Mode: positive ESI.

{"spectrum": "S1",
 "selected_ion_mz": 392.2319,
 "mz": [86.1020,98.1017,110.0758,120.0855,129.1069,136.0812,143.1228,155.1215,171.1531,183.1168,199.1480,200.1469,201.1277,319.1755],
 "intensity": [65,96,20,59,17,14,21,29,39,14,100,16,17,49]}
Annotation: Formula: undetermined. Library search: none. RT 3.5 min.

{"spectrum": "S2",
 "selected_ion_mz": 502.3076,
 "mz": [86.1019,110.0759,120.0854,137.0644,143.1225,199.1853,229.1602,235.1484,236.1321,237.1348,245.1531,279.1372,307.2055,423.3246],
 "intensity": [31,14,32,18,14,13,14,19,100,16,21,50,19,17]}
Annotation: Formula: undetermined. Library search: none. RT 3.6 min.

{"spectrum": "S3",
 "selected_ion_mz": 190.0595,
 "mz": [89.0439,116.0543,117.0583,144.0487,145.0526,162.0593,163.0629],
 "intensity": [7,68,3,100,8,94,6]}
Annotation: Reads as aluminium adduct ion (AlC10H11O2+). Confidence 0.58. RT 3.8 min.

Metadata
Sample origin: Mus musculus
MS platform: impact
Latitude and longitude as deposited: 32.84 N, 117.26 W
Treatment: Trypanosoma cruzi infection (CL+Luc)
Method: LC-MS C18 positive ESI, maXis Impact
Health: Chagas disease (infected)
Infection phase: post
Extract: 50% methanol
Time: day 28 post-infection
Material: feces
Keywords: Chagas, fecal, Trypanosoma cruzi
